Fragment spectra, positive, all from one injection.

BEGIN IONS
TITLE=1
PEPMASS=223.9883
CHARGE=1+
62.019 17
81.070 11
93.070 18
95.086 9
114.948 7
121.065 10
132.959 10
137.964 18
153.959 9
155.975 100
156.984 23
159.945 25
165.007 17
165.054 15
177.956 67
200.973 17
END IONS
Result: Likely inorganic or metal-containing ion. It comes off at 347 s.

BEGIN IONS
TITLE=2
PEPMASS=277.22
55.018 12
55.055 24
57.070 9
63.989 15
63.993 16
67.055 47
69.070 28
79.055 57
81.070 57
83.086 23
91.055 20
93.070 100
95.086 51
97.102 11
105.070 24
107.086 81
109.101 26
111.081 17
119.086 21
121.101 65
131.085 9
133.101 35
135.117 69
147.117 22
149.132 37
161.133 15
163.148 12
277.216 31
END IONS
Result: Low-mass fragments fit 69.070 C5H9+, 67.055 C5H7+, 57.070 C4H9+, 55.018 C3H3O+. It comes off at 347 s.

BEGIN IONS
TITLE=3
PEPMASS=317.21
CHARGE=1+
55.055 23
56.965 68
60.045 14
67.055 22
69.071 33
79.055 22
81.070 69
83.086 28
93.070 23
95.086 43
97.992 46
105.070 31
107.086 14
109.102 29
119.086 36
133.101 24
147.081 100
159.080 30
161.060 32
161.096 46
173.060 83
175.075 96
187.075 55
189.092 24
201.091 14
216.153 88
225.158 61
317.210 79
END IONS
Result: Low-mass fragments fit 159.080 C11H11O+, 133.101 C10H13+, 119.086 C9H11+, 109.102 C8H13+, 107.086 C8H11+, 105.070 C8H9+, 95.086 C7H11+, 93.070 C7H9+, 83.086 C6H11+, 81.070 C6H9+, 79.055 C6H7+, 69.071 C5H9+, 67.055 C5H7+. It comes off at 349 s.

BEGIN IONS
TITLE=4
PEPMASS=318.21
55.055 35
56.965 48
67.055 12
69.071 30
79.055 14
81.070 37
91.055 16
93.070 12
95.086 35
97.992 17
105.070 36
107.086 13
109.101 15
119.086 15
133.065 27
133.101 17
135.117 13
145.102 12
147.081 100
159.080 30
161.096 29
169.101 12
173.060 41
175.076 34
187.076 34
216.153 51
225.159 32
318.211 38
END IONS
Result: Low-mass fragments fit 109.101 C8H13+, 107.086 C8H11+, 105.070 C8H9+, 95.086 C7H11+, 93.070 C7H9+, 91.055 C7H7+, 81.070 C6H9+, 79.055 C6H7+, 67.055 C5H7+. It comes off at 350 s.

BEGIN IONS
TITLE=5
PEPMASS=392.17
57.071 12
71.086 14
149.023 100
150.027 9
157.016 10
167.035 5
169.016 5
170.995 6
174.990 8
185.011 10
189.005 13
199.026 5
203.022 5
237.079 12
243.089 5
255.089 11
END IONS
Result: Likely metal adduct ion. It comes off at 350 s.

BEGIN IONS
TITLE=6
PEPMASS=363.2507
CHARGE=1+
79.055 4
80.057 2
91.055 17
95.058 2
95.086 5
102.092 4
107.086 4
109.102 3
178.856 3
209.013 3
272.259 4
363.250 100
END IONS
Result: Low-mass fragments fit 107.086 C8H11+, 102.092 C5H12NO+, 95.086 C7H11+, 91.055 C7H7+, 79.055 C6H7+. It comes off at 351 s.

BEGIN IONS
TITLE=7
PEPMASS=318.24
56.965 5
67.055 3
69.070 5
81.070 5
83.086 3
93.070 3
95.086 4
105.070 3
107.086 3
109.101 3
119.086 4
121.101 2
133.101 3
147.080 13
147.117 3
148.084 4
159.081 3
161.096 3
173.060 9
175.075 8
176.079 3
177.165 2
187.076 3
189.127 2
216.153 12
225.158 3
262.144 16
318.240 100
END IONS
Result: Low-mass fragments fit 109.101 C8H13+, 107.086 C8H11+, 105.070 C8H9+, 95.086 C7H11+, 93.070 C7H9+, 83.086 C6H11+, 81.070 C6H9+, 69.070 C5H9+, 67.055 C5H7+. It comes off at 352 s.

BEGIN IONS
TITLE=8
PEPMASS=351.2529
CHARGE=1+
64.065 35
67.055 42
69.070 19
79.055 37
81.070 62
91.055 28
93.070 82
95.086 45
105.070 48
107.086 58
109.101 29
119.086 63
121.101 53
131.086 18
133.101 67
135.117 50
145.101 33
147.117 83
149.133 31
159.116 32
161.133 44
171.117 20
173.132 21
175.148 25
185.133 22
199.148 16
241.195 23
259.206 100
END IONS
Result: Low-mass fragments fit 161.133 C12H17+, 149.133 C11H17+, 147.117 C11H15+, 135.117 C10H15+, 133.101 C10H13+, 131.086 C10H11+, 119.086 C9H11+, 109.101 C8H13+, 107.086 C8H11+, 105.070 C8H9+, 95.086 C7H11+, 93.070 C7H9+, 91.055 C7H7+, 81.070 C6H9+, 79.055 C6H7+, 69.070 C5H9+, 67.055 C5H7+. It comes off at 352 s.

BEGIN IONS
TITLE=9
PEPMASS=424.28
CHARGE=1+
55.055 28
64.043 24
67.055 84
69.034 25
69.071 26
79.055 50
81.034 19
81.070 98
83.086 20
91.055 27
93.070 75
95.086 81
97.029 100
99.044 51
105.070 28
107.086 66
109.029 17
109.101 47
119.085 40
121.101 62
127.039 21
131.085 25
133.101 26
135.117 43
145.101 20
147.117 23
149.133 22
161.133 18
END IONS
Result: Low-mass fragments fit 161.133 C12H17+, 149.133 C11H17+, 135.117 C10H15+, 133.101 C10H13+, 131.085 C10H11+, 127.039 C6H7O3+, 119.085 C9H11+, 109.101 C8H13+, 109.029 C6H5O2+, 107.086 C8H11+, 105.070 C8H9+, 99.044 C5H7O2+, 97.029 C5H5O2+, 95.086 C7H11+, 93.070 C7H9+, 91.055 C7H7+, 83.086 C6H11+, 81.070 C6H9+, 81.034 C5H5O+, 79.055 C6H7+, 69.071 C5H9+, 69.034 C4H5O+, 67.055 C5H7+. It comes off at 352 s.

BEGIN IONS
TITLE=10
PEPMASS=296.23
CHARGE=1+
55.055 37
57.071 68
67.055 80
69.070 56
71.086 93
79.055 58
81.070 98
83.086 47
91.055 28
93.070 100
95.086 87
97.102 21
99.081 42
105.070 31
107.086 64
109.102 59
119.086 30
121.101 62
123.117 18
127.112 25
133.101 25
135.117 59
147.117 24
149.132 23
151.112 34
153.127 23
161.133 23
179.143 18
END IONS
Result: Composition C18H31O3+; not identified further. The selected precursor is its M+1 isotope peak. It comes off at 354 s.

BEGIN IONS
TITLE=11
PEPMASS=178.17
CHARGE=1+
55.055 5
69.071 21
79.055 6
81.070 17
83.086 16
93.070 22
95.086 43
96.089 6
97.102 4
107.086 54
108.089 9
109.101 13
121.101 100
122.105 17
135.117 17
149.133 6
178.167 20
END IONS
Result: Low-mass fragments fit 149.133 C11H17+, 135.117 C10H15+, 109.101 C8H13+, 107.086 C8H11+. It comes off at 355 s.

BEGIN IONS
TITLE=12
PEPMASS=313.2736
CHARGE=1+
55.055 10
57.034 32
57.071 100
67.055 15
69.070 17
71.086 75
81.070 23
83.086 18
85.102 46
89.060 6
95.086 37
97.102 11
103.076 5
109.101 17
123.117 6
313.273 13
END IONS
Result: Low-mass fragments fit 123.117 C9H15+, 109.101 C8H13+, 103.076 C5H11O2+, 97.102 C7H13+, 95.086 C7H11+, 89.060 C4H9O2+, 85.102 C6H13+, 83.086 C6H11+, 81.070 C6H9+, 71.086 C5H11+, 69.070 C5H9+, 67.055 C5H7+. It comes off at 356 s.

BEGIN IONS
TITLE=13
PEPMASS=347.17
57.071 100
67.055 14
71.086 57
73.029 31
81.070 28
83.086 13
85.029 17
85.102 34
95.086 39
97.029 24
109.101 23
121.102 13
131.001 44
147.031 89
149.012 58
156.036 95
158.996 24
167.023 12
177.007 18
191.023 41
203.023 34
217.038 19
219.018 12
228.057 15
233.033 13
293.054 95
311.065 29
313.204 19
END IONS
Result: Low-mass fragments fit 109.101 C8H13+, 97.029 C5H5O2+, 95.086 C7H11+, 85.102 C6H13+, 85.029 C4H5O2+, 83.086 C6H11+, 81.070 C6H9+, 73.029 C3H5O2+, 71.086 C5H11+, 67.055 C5H7+. It comes off at 358 s.

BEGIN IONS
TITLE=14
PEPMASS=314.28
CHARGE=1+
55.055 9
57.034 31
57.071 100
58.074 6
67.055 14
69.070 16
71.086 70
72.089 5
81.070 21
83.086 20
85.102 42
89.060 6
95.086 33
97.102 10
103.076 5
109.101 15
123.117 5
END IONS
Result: Low-mass fragments fit 109.101 C8H13+, 103.076 C5H11O2+, 97.102 C7H13+, 95.086 C7H11+, 89.060 C4H9O2+, 85.102 C6H13+, 83.086 C6H11+, 81.070 C6H9+, 71.086 C5H11+, 69.070 C5H9+, 67.055 C5H7+. It comes off at 358 s.

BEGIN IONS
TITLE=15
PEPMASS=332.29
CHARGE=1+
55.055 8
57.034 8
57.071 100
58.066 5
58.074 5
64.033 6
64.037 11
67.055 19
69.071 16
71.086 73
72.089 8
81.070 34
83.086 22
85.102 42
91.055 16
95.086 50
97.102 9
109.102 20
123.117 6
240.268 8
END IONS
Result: Low-mass fragments fit 123.117 C9H15+, 109.102 C8H13+, 97.102 C7H13+, 95.086 C7H11+, 91.055 C7H7+, 85.102 C6H13+, 83.086 C6H11+, 81.070 C6H9+, 71.086 C5H11+, 67.055 C5H7+. It comes off at 358 s.

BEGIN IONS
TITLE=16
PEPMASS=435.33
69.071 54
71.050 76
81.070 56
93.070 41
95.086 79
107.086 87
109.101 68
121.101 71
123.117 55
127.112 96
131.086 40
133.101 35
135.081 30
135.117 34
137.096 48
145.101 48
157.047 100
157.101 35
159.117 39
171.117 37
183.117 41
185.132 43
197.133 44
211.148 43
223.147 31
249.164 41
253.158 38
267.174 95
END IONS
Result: Low-mass fragments fit 171.117 C13H15+, 157.101 C12H13+, 145.101 C11H13+, 137.096 C9H13O+, 135.117 C10H15+, 135.081 C9H11O+, 133.101 C10H13+, 131.086 C10H11+, 127.112 C8H15O+, 123.117 C9H15+, 109.101 C8H13+, 107.086 C8H11+, 95.086 C7H11+, 93.070 C7H9+, 81.070 C6H9+. It comes off at 358 s.

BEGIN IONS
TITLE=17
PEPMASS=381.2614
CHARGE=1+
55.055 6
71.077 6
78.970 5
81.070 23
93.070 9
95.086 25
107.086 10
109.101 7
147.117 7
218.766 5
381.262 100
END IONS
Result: Low-mass fragments fit 109.101 C8H13+, 107.086 C8H11+, 95.086 C7H11+, 93.070 C7H9+, 81.070 C6H9+, 55.055 C4H7+. It comes off at 360 s.

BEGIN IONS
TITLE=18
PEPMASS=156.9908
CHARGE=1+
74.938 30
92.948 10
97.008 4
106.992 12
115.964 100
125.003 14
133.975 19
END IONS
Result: Likely inorganic or metal-containing ion. A better scan would help confirm this. It comes off at 362 s.

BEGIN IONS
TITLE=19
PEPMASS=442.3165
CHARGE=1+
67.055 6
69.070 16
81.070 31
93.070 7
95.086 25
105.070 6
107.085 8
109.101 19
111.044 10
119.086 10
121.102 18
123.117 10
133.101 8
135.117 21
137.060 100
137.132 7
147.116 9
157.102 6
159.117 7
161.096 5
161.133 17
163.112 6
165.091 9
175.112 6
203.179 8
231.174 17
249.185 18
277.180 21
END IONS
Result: Low-mass fragments fit 161.133 C12H17+, 159.117 C12H15+, 123.117 C9H15+, 119.086 C9H11+, 111.044 C6H7O2+, 109.101 C8H13+, 107.085 C8H11+, 105.070 C8H9+, 95.086 C7H11+, 93.070 C7H9+, 81.070 C6H9+, 69.070 C5H9+, 67.055 C5H7+. It comes off at 363 s.

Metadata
Sample origin: Euphorbiaceae
Mass spectrometer: Q-Exactive Plus
Preparation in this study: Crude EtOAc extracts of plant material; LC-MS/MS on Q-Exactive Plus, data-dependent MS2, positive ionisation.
Sample: method: Q-Exactive Plus, ddMS2, positive mode; setting: New Caledonia; material: plant crude extract; extract: ethyl acetate
Title: New Caledonian Euphorbiaceae part2
